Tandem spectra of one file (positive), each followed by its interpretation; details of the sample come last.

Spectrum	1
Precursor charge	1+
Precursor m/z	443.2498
231.097 (88) <C9H15N2O5+>
227.103 (29) <C10H15N2O4+>
185.165 (29) <C10H21N2O+>
133.086 (37) <C6H13O3+>
116.071 (27) <C5H10NO2+>
89.060 (78) <C4H9O2+>
86.096 (71) <C5H12N+>
73.029 (95) <C3H5O2+>
72.081 (57) <C4H10N+>
70.065 (100) <C4H8N+>
//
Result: Ion C20H35N4O7+, likely [M+H]+ of C20H34N4O7; structure open. This scan alone may not settle the call. Estimated probability 0.91. Retention time: 84 s.

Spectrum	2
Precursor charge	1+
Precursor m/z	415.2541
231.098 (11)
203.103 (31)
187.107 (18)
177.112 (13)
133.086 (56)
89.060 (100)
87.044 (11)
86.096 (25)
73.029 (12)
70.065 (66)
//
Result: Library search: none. Tentative formulas, best first: C19H35N4O6+ (96% of fragment height). By mass alone: 133.086 C6H13O3+, 89.060 C4H9O2+, 87.044 C4H7O2+, 86.096 C5H12N+, 73.029 C3H5O2+, 70.065 C4H8N+. Retention time: 74 s.

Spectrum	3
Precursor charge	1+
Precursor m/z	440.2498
169.134 (23) <C9H17N2O+>
155.081 (40) <C7H11N2O2+>
129.102 (32) <C6H13N2O+>
127.087 (53) <C6H11N2O+>
118.086 (53) <C5H12NO2+>
86.096 (36) <C5H12N+>
84.081 (26) <C5H10N+>
84.044 (15) <C4H6NO+>
72.081 (34) <C4H10N+>
70.065 (100) <C4H8N+>
//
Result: Ion formula probably C20H34N5O6+. Estimated probability 0.60. Retention time: 94 s.
Structure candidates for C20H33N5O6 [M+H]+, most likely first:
- CCC(C)C(NC(=O)C1CCCN1C(=O)CN)C(=O)NCC(=O)N1CCCC1C(=O)O: 0.14
- CCC(C)C(NC(=O)C1CCCN1C(=O)CNC(=O)C1CCCN1)C(=O)NCC(=O)O: 0.06
- something else: 0.80

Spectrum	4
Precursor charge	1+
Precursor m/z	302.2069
227.176 (3)
213.160 (12) <C11H21N2O2+>
199.180 (15) <C11H23N2O+>
189.124 (12) <C8H17N2O3+>
185.165 (35) <C10H21N2O+>
129.102 (3)
87.100 (4)
86.097 (100) <C5H12N+>
72.081 (31) <C4H10N+>
70.066 (4) <C4H8N+>
//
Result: Tentatively Ile-Val-Ala, CCC(C)C(N)C(=O)NC(C(=O)NC(C)C(=O)O)C(C)C or a related isomer (C14H27N3O4, [M+H]+). Class: Polypeptides. Estimated probability 0.51. Retention time: 82 s.
Structure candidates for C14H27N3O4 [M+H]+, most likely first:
- Ile-Val-Ala, CCC(C)C(N)C(=O)NC(C(=O)NC(C)C(=O)O)C(C)C: 0.24
- Val-Ile-Ala, CCC(C)C(NC(=O)C(N)C(C)C)C(=O)NC(C)C(=O)O: 0.04
- Leu-Val-Ala, CC(C)CC(N)C(=O)NC(C(=O)NC(C)C(=O)O)C(C)C: 0.03
- something else: 0.69

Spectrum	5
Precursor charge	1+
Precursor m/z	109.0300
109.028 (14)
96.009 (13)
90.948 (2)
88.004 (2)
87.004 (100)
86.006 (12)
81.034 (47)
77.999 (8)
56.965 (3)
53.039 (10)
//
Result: Ion C6H5O2+, likely [M+H]+ of C6H4O2; structure open. Much of the strong signal is not assigned to this ion. Retention time: 78 s.

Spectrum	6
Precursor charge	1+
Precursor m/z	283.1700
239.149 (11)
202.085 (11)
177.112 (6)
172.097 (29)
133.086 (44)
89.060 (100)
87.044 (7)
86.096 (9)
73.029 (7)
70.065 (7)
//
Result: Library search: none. No formula scored well. By mass alone: 133.086 C6H13O3+, 89.060 C4H9O2+, 87.044 C4H7O2+, 86.096 C5H12N+, 73.029 C3H5O2+, 70.065 C4H8N+. Retention time: 95 s.

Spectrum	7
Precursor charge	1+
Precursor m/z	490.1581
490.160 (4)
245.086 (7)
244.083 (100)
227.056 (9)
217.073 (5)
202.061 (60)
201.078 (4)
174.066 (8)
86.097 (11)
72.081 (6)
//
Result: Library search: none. Tentative formulas, best first: C24H25N3NaO7+ (98% of fragment height). By mass alone: 86.097 C5H12N+, 72.081 C4H10N+. Retention time: 83 s.

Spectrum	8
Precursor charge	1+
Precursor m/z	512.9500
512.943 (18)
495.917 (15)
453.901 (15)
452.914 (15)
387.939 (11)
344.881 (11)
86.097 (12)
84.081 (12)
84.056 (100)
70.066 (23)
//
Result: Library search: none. No formula scored well. By mass alone: 86.097 C5H12N+, 84.081 C5H10N+, 84.056 C3H6N3+, 70.066 C4H8N+. Retention time: 90 s.

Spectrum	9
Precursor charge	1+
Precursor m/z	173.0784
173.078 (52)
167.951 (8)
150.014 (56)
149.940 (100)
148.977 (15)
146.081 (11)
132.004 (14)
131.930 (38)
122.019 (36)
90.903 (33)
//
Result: Ion formula probably C6H14NaO4+. This scan alone may not settle the call. Much of the strong signal is not assigned to this ion. Retention time: 77 s.

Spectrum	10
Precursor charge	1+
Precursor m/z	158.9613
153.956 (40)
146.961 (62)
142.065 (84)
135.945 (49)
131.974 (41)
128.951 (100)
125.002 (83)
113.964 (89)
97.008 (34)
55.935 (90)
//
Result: Likely inorganic or metal-containing ion. Estimated probability 0.80. Retention time: 77 s.

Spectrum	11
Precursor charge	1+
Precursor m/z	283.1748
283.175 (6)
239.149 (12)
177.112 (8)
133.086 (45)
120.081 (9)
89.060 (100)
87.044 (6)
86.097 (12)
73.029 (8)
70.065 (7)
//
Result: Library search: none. No formula scored well. By mass alone: 133.086 C6H13O3+, 120.081 C8H10N+, 89.060 C4H9O2+, 86.097 C5H12N+, 73.029 C3H5O2+, 70.065 C4H8N+. Retention time: 84 s.

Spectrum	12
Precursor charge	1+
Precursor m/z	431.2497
217.118 (48) <C9H17N2O4+>
213.160 (16) <C11H21N2O2+>
201.087 (51) <C8H13N2O4+>
199.181 (20) <C11H23N2O+>
187.072 (13) <C7H11N2O4+>
185.165 (38) <C10H21N2O+>
90.055 (13) <C3H8NO2+>
86.096 (100) <C5H12N+>
72.081 (36) <C4H10N+>
70.065 (52) <C4H8N+>
//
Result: Ion C19H35N4O7+, likely [M+H]+ of C19H34N4O7; structure open. Estimated probability 0.83. Retention time: 80 s.

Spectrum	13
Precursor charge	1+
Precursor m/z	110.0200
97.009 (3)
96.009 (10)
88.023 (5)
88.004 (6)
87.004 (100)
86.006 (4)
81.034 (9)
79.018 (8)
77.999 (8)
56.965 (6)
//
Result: Reads as magnesium adduct ion (MgC2H4N3O+). This scan alone may not settle the call. Estimated probability 0.89. Retention time: 89 s.

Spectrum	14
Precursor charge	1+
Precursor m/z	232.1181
232.118 (60) <C10H18NO5+ precursor>
173.937 (16)
120.081 (13) <C8H10N+>
116.071 (93) <C5H10NO2+>
94.029 (9) <C5H4NO+>
86.096 (24) <C5H12N+>
86.060 (13) <C4H8NO+>
84.960 (13)
72.081 (9) <C4H10N+>
60.056 (100)
//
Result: Ion formula probably C10H18NO5+. This scan alone may not settle the call. Estimated probability 0.71. Retention time: 83 s.

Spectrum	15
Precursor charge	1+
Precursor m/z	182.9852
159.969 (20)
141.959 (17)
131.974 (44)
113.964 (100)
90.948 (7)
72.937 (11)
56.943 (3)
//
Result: Likely inorganic or metal-containing ion. Estimated probability 0.80. Retention time: 84 s.

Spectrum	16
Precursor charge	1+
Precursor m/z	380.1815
247.143 (15) <C14H19N2O2+>
233.114 (3)
219.149 (55) <C13H19N2O+>
129.103 (8) <C6H13N2O+>
120.081 (100) <C8H10N+>
86.096 (17) <C5H12N+>
84.081 (3)
74.060 (6) <C3H8NO+>
72.081 (55) <C4H10N+>
70.065 (11) <C4H8N+>
//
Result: Tentatively Val-Phe-Asp, CC(C)C(N)C(=O)NC(Cc1ccccc1)C(=O)NC(CC(=O)O)C(=O)O or a related isomer (C18H25N3O6, [M+H]+). Class: Polypeptides. Estimated probability 0.63. Retention time: 74 s.
Structure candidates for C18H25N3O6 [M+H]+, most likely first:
- Val-Phe-Asp, CC(C)C(N)C(=O)NC(Cc1ccccc1)C(=O)NC(CC(=O)O)C(=O)O: 0.63
- something else: 0.37

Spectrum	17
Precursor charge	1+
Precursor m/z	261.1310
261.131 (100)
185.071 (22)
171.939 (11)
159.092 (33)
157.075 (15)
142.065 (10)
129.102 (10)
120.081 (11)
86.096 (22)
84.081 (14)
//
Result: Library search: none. No formula scored well. By mass alone: 129.102 C6H13N2O+, 120.081 C8H10N+, 86.096 C5H12N+, 84.081 C5H10N+. Retention time: 82 s.

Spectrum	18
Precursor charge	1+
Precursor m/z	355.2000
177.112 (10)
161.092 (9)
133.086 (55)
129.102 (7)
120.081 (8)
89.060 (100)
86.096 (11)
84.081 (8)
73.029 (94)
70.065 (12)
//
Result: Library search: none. No formula scored well. By mass alone: 161.092 C6H13N2O3+, 133.086 C6H13O3+, 129.102 C6H13N2O+, 120.081 C8H10N+, 89.060 C4H9O2+, 86.096 C5H12N+, 84.081 C5H10N+, 73.029 C3H5O2+, 70.065 C4H8N+. Retention time: 77 s.

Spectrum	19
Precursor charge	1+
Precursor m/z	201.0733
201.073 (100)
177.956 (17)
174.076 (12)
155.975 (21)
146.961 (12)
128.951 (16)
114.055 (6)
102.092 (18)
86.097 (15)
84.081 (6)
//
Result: Likely inorganic or metal-containing ion. Estimated probability 0.80. Retention time: 82 s.

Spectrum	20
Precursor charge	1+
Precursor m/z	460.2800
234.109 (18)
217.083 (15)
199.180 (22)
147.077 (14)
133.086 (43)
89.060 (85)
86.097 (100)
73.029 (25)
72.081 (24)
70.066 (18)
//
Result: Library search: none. Tentative formulas, best first: C25H38N3O5+ (97% of fragment height). Top candidate: [M+H]+ of C25H37N3O5. If C25H38N3O5+: fragment formulas: 234.109 C8H16N3O5+, 217.083 C8H13N2O5+, 199.180 C11H23N2O+, 147.077 C5H11N2O3+, 86.097 C5H12N+, 73.029 C3H5O2+, 72.081 C4H10N+, 70.066 C4H8N+. Retention time: 73 s.

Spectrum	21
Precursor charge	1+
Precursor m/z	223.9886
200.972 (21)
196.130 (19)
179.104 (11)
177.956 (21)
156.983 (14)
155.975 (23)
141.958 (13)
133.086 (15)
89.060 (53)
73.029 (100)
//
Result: Likely inorganic or metal-containing ion. This scan alone may not settle the call. Estimated probability 0.78. Retention time: 95 s.

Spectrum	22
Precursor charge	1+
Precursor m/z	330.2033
215.139 (18) <C10H19N2O3+>
187.144 (87) <C9H19N2O2+>
129.102 (17) <C6H13N2O+>
116.071 (100) <C5H10NO2+>
101.071 (13) <C4H9N2O+>
86.097 (65) <C5H12N+>
84.081 (18) <C5H10N+>
84.044 (13) <C4H6NO+>
72.081 (20) <C4H10N+>
70.065 (41) <C4H8N+>
//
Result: Ion C15H28N3O5+, likely [M+H]+ of C15H27N3O5; structure open. Estimated probability 0.97. Retention time: 87 s.
Structure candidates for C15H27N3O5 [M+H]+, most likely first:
- Thr-Ile-Pro, CCC(C)C(NC(=O)C(N)C(C)O)C(=O)N1CCCC1C(=O)O: 0.17
- Thr-Leu-Pro, CC(C)CC(NC(=O)C(N)C(C)O)C(=O)N1CCCC1C(=O)O: 0.09
- something else: 0.74

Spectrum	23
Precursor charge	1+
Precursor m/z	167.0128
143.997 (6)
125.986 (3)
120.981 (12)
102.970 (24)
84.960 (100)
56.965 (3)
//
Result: Likely inorganic or metal-containing ion. Estimated probability 0.80. Retention time: 76 s.

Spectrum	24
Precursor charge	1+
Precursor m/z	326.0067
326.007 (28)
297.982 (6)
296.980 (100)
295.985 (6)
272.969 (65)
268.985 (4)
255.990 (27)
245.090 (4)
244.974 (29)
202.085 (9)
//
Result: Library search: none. Tentative formulas, best first: C11H8N3O7S+ (77% of fragment height). Top candidate: [M+H]+ of C11H7N3O7S. If C11H8N3O7S+: peaks explained: 255.990 C9H6NO6S+, 244.974 C8H5O7S+. Retention time: 85 s.

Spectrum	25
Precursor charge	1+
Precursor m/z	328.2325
283.175 (37) <C12H27O7+>
177.112 (11) <C8H17O4+>
133.086 (58) <C6H13O3+>
90.063 (7)
89.060 (100) <C4H9O2+>
87.044 (4)
86.097 (7)
73.029 (26) <C3H5O2+>
72.081 (4)
70.066 (6)
//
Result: [M+NH4]+ of C14H30O7; best candidate, uncertain: CCOCCOCCOCCOCCOCCOCCO. Estimated probability 0.60. Retention time: 72 s.
Structure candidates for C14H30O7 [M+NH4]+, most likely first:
- CCOCCOCCOCCOCCOCCOCCO: 0.60
- something else: 0.40

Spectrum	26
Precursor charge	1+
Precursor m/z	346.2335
229.119 (13) <C10H17N2O4+>
227.175 (12) <C12H23N2O2+>
201.123 (14) <C9H17N2O3+>
199.180 (39) <C11H23N2O+>
185.071 (5) <C11H9N2O+>
157.076 (7) <C10H9N2+>
102.055 (5) <C4H8NO2+>
86.096 (100) <C5H12N+>
72.081 (26) <C4H10N+>
70.065 (13) <C4H8N+>
//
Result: Tentatively Leu-Thr-Ile, CCC(C)C(NC(=O)C(NC(=O)C(N)CC(C)C)C(C)O)C(=O)O or a related isomer (C16H31N3O5, [M+H]+). Estimated probability 0.51. Retention time: 79 s.

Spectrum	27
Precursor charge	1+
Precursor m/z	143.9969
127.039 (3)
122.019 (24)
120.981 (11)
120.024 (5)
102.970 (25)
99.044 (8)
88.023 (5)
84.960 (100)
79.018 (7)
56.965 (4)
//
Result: Likely inorganic or metal-containing ion. Estimated probability 0.80. Retention time: 88 s.

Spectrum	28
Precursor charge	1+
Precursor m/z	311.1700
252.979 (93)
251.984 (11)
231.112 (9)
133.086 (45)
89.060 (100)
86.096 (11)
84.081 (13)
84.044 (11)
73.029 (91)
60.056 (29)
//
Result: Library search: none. No formula scored well. By mass alone: 133.086 C6H13O3+, 89.060 C4H9O2+, 86.096 C5H12N+, 84.081 C5H10N+, 84.044 C4H6NO+, 73.029 C3H5O2+. Retention time: 77 s.

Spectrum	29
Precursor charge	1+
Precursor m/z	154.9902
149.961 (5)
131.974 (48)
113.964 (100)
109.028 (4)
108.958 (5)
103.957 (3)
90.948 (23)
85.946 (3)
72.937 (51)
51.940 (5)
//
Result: Likely inorganic or metal-containing ion. Estimated probability 0.80. Retention time: 87 s.

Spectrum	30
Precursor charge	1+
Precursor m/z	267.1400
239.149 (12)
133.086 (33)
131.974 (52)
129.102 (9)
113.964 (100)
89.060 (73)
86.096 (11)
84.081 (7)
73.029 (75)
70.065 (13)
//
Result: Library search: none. No formula scored well. By mass alone: 89.060 C4H9O2+, 73.029 C3H5O2+. Retention time: 72 s.

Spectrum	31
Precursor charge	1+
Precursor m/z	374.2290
261.144 (9) <C11H21N2O5+>
227.176 (17) <C12H23N2O2+>
199.180 (45) <C11H23N2O+>
148.060 (12) <C5H10NO4+>
130.050 (3)
129.102 (3)
86.097 (100) <C5H12N+>
84.044 (2)
72.081 (3)
70.065 (4)
//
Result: Tentatively Ile-Ile-Glu, CCC(C)C(N)C(=O)NC(C(=O)NC(CCC(=O)O)C(=O)O)C(C)CC or a related isomer (C17H31N3O6, [M+H]+). Estimated probability 0.51. Retention time: 89 s.
Structure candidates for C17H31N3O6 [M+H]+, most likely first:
- Ile-Ile-Glu, CCC(C)C(N)C(=O)NC(C(=O)NC(CCC(=O)O)C(=O)O)C(C)CC: 0.17
- Leu-Leu-Glu, CC(C)CC(N)C(=O)NC(CC(C)C)C(=O)NC(CCC(=O)O)C(=O)O: 0.10
- Ile-Leu-Glu, CCC(C)C(N)C(=O)NC(CC(C)C)C(=O)NC(CCC(=O)O)C(=O)O: 0.07
- Leu-Ile-Glu, CCC(C)C(NC(=O)C(N)CC(C)C)C(=O)NC(CCC(=O)O)C(=O)O: 0.05
- something else: 0.61

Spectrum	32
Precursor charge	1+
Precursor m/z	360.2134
247.129 (6) <C10H19N2O5+>
227.175 (14) <C12H23N2O2+>
199.180 (38) <C11H23N2O+>
169.108 (3)
129.102 (7) <C6H13N2O+>
86.097 (100) <C5H12N+>
84.081 (6) <C5H10N+>
84.045 (4) <C4H6NO+>
72.081 (6) <C4H10N+>
70.065 (9) <C4H8N+>
//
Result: Ion C16H30N3O6+, likely [M+H]+ of C16H29N3O6; structure open. Estimated probability 0.99. Retention time: 86 s.
Structure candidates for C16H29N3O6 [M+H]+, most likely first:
- Ile-Ile-Asp, CCC(C)C(N)C(=O)NC(C(=O)NC(CC(=O)O)C(=O)O)C(C)CC: 0.11
- Ile-Leu-Asp, CCC(C)C(N)C(=O)NC(CC(C)C)C(=O)NC(CC(=O)O)C(=O)O: 0.09
- Leu-Ile-Asp, CCC(C)C(NC(=O)C(N)CC(C)C)C(=O)NC(CC(=O)O)C(=O)O: 0.08
- Leu-Leu-Asp, CC(C)CC(N)C(=O)NC(CC(C)C)C(=O)NC(CC(=O)O)C(=O)O: 0.06
- something else: 0.66

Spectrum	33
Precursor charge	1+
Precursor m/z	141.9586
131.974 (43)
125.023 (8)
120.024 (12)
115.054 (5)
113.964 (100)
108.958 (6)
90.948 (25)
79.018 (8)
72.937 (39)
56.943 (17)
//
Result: Likely inorganic or metal-containing ion. Estimated probability 0.80. Retention time: 80 s.

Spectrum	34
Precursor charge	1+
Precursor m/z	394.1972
295.129 (7) <C14H19N2O5+>
247.146 (15)
219.149 (58) <C13H19N2O+>
148.060 (11) <C5H10NO4+>
129.102 (8) <C6H13N2O+>
120.081 (100) <C8H10N+>
86.097 (14) <C5H12N+>
84.044 (6) <C4H6NO+>
72.081 (39) <C4H10N+>
70.065 (10) <C4H8N+>
//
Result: Ion C19H28N3O6+, likely [M+H]+ of C19H27N3O6; structure open. This scan alone may not settle the call. Estimated probability 0.77. Retention time: 83 s.
Structure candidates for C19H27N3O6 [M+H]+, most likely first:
- Phe-Val-Glu, CC(C)C(NC(=O)C(N)Cc1ccccc1)C(=O)NC(CCC(=O)O)C(=O)O: 0.17
- Val-Phe-Glu, CC(C)C(N)C(=O)NC(Cc1ccccc1)C(=O)NC(CCC(=O)O)C(=O)O: 0.04
- something else: 0.79

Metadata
Source given for the study: environmental samples
MS platform: Q Exactive
Preparation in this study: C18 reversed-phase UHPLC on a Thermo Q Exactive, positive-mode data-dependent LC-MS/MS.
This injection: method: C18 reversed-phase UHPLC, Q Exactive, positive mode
Title: EMP 500 Metabolomics
Accession: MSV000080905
